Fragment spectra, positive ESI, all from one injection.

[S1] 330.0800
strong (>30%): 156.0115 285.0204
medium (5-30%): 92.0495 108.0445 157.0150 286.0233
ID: Candidate ion formulas, none certain: C17H16NO4S+ 0.71. If right, neutral C17H15NO4S, [M+H]+. Under C17H16NO4S+: fragments: 285.0204 C15H9O4S+, 156.0115 C6H6NO2S+, 108.0445 C6H6NO+, 92.0495 C6H6N+. Elutes at 2.2 min.

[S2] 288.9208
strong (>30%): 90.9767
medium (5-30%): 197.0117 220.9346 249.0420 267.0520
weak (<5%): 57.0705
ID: Likely inorganic or metal-containing ion. Elutes at 2.3 min.

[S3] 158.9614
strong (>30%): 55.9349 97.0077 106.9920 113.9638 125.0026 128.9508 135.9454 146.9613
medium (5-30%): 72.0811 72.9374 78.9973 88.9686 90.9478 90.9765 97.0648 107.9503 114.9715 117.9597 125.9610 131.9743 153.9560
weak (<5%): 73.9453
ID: Likely inorganic or metal-containing ion. Elutes at 2.1 min.

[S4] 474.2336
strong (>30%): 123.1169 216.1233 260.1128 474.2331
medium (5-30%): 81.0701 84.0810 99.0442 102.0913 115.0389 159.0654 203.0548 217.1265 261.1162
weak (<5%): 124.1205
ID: Tentative composition C22H36NO10+. Elutes at 2.0 min.
Annotated peaks: 81.0701 C6H9+; 84.0810 C5H10N+; 99.0442 C5H7O2+; 102.0913 C5H12NO+; 115.0389 C5H7O3+; 123.1169 C9H15+; 159.0654 C7H11O4+; 203.0548 C8H11O6+; 216.1233 C10H18NO4+; 260.1128 C11H18NO6+; 474.2331 precursor

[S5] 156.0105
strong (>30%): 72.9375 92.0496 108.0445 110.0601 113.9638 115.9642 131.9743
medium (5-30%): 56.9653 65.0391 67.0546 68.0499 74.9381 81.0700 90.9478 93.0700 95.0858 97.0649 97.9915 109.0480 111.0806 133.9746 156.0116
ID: Ion C6H6NO2S+, likely [M+H]+ of C6H5NO2S; structure open. Elutes at 2.2 min.
Annotated peaks: 65.0391 C5H5+ loss of CHNO2S; 68.0499 C4H6N+ loss of C2O2S; 92.0496 C6H6N+ loss of O2S; 108.0445 C6H6NO+ loss of OS; 113.9638 C3NO2S+ loss of C3H6; 156.0116 precursor

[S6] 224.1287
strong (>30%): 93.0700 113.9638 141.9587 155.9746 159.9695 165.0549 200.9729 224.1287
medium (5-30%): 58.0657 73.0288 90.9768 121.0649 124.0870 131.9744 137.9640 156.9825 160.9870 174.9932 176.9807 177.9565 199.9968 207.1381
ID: Composition C12H18NO3+; not identified further. A better scan would help confirm this. Some main peaks are unassigned, so the spectrum may be mixed. Elutes at 2.3 min.

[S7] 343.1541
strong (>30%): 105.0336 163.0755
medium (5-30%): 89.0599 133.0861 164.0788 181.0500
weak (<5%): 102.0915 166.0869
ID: Tentatively Di(propylene glycol) dibenzoate, CC(COCC(C)OC(=O)c1ccccc1)OC(=O)c1ccccc1 (C20H22O5, [M+H]+). Elutes at 2.2 min.
Structure candidates for C20H22O5 [M+H]+, most likely first: Di(propylene glycol) dibenzoate, CC(COCC(C)OC(=O)c1ccccc1)OC(=O)c1ccccc1 (0.60); 2-(2-benzoyloxypropoxy)propyl benzoate, CC(COC(=O)c1ccccc1)OCC(C)OC(=O)c1ccccc1 (0.11); 3-(3-benzoyloxypropoxy)propyl benzoate, O=C(OCCCOCCCOC(=O)c1ccccc1)c1ccccc1 (0.10); 2-(1-benzoyloxypropan-2-yloxy)propyl benzoate, CC(COC(=O)c1ccccc1)OC(C)COC(=O)c1ccccc1 (0.09); none of these (0.10)
Annotated peaks: 105.0336 C7H5O+; 163.0755 C10H11O2+; 181.0500 C9H9O4+

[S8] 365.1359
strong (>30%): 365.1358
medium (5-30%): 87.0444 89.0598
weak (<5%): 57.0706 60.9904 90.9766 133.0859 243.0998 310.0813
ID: Tentative composition C20H22NaO5+. Elutes at 2.2 min.
Annotated peaks: 57.0706 C4H9+; 87.0444 C4H7O2+; 243.0998 C13H16NaO3+; 310.0813 C16H15NaO5+•; 365.1358 precursor

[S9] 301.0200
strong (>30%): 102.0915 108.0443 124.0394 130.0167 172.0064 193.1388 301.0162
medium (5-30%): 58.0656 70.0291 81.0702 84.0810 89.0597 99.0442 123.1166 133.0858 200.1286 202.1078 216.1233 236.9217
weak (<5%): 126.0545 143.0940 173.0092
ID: Fragments with one fitting formula: 89.0597 C4H9O2+, 84.0810 C5H10N+, 81.0702 C6H9+, 70.0291 C3H4NO+, 58.0656 C3H8N+. Elutes at 2.0 min.

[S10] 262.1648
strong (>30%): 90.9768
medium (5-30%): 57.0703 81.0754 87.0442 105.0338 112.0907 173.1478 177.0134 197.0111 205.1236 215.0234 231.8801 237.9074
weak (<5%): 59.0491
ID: Tentative composition C12H24NO5+. A better scan would help confirm this. Elutes at 2.1 min.

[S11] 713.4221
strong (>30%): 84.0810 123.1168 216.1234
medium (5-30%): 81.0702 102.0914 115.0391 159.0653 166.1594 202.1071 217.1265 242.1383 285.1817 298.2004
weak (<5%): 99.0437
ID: Tentative composition C36H61N2O12+. Elutes at 2.2 min.
Annotated peaks: 81.0702 C6H9+; 84.0810 C5H10N+; 99.0437 C5H7O2+; 102.0914 C5H12NO+; 115.0391 C5H7O3+; 123.1168 C9H15+; 159.0653 C7H11O4+; 166.1594 C11H20N+; 202.1071 C9H16NO4+; 216.1234 C10H18NO4+; 242.1383 C12H20NO4+; 285.1817 C14H25N2O4+; 298.2004 C16H28NO4+

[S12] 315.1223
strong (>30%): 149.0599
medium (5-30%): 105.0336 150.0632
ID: Likely Diethylene glycol dibenzoate, O=C(OCCOCCOC(=O)c1ccccc1)c1ccccc1 (C18H18O5, [M+H]+). Elutes at 2.3 min.
Structure candidates for C18H18O5 [M+H]+, most likely first: Diethylene glycol dibenzoate, O=C(OCCOCCOC(=O)c1ccccc1)c1ccccc1 (0.84); none of these (0.16)
Annotated peaks: 105.0336 C7H5O+ benzoyl; 149.0599 C9H9O2+ (piece *CCOC(=O)c1ccccc1)

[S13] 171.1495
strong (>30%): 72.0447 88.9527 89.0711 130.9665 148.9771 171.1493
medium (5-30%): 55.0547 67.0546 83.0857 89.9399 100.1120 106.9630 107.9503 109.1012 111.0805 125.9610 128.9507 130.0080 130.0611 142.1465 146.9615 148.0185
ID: Ion C9H19N2O+, likely [M+H]+ of C9H18N2O; structure open. Some main peaks are unassigned, so the spectrum may be mixed. Elutes at 2.0 min.

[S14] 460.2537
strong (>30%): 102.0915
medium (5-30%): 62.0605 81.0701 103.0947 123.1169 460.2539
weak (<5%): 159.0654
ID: Tentative composition C22H38NO9+. A better scan would help confirm this. Elutes at 2.2 min.
Annotated peaks: 62.0605 C2H8NO+; 81.0701 C6H9+; 102.0915 C5H12NO+; 123.1169 C9H15+; 159.0654 C7H11O4+; 460.2539 precursor

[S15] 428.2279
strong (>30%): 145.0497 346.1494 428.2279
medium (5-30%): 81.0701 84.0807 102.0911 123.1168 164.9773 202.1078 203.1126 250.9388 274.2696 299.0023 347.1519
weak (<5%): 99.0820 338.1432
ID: Tentative composition C19H35NNaO8+. Another ion of the same compound would help confirm this. Elutes at 2.1 min.
Annotated peaks: 81.0701 C6H9+; 84.0807 C5H10N+; 102.0911 C5H12NO+; 123.1168 C9H15+; 145.0497 C6H9O4+; 202.1078 C9H16NO4+; 428.2279 precursor

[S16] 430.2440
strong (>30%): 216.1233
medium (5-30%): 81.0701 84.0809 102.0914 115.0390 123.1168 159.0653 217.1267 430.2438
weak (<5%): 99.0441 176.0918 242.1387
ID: Likely COC(=O)CCC(=O)OCCN1C(C)(C)CC(OC(=O)CCC(=O)OC)CC1(C)C (C21H35NO8, [M+H]+). Elutes at 2.2 min.
Structure candidates for C21H35NO8 [M+H]+, most likely first: COC(=O)CCC(=O)OCCN1C(C)(C)CC(OC(=O)CCC(=O)OC)CC1(C)C (0.78); none of these (0.22)
Annotated peaks: 81.0701 C6H9+; 84.0809 C5H10N+ tetrahydropyridinium (piperidine type); 99.0441 C5H7O2+; 102.0914 C5H12NO+; 115.0390 C5H7O3+ (piece *C(=O)CCC(=O)OC); 123.1168 C9H15+; 159.0653 C7H11O4+ (piece *CCOC(=O)CCC(=O)OC); 176.0918 C7H14NO4+; 216.1233 C10H18NO4+; 242.1387 C12H20NO4+; 430.2438 precursor

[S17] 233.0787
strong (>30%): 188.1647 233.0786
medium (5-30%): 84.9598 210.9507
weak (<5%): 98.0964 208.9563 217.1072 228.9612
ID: Likely inorganic or metal-containing ion. A better scan would help confirm this. Elutes at 2.2 min.

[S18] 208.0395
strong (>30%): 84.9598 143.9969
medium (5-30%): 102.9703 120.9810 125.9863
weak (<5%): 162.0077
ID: Likely calcium adduct ion: CaC7H10N3O2+. Elutes at 2.1 min.

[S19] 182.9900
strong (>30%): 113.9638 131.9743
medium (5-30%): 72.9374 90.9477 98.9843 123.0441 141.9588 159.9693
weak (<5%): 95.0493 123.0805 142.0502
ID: Likely inorganic or metal-containing ion. A better scan would help confirm this. Elutes at 2.3 min.

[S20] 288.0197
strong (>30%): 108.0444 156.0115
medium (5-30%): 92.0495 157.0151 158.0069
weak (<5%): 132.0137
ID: Tentatively Cc1onc(NS(=O)(=O)c2ccc(N)cc2)c1Cl (C10H10ClN3O3S, [M+H]+). Elutes at 2.1 min.
Structure candidates for C10H10ClN3O3S [M+H]+, most likely first: Cc1onc(NS(=O)(=O)c2ccc(N)cc2)c1Cl (0.67); none of these (0.33)
Annotated peaks: 92.0495 C6H6N+; 108.0444 C6H6NO+; 156.0115 C6H6NO2S+

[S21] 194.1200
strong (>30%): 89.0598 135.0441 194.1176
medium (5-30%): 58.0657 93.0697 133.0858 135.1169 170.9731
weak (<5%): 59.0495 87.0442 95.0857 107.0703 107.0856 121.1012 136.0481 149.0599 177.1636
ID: Ion C11H16NO2+, likely [M+H]+ of C11H15NO2; structure open. Elutes at 2.3 min.
Annotated peaks: 58.0657 C3H8N+; 59.0495 C3H7O+; 87.0442 C4H7O2+; 93.0697 C7H9+; 95.0857 C7H11+ loss of C4H5NO2; 107.0856 C8H11+ loss of C3H5NO2; 121.1012 C9H13+ loss of C2H3NO2; 135.0441 C8H7O2+ loss of C3H9N; 135.1169 C10H15+ loss of CHNO2; 149.0599 C9H9O2+ loss of C2H7N; 194.1176 precursor

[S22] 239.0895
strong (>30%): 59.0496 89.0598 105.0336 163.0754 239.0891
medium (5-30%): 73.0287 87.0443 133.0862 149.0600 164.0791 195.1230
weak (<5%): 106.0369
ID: Tentatively Lactone G (AA-DEG), O=C1CCCCC(=O)OCCOCCO1 (C10H16O5, [M+Na]+). Another ion of the same compound would help confirm this. Elutes at 2.1 min.
Annotated peaks: 59.0496 C3H7O+; 73.0287 C3H5O2+; 87.0443 C4H7O2+; 89.0598 C4H9O2+; 105.0336 C7H5O+; 133.0862 C6H13O3+; 149.0600 C9H9O2+ loss of CH7NaO3; 163.0754 C10H11O2+ loss of H5NaO3; 239.0891 precursor

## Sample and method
Instrument: Q Exactive
This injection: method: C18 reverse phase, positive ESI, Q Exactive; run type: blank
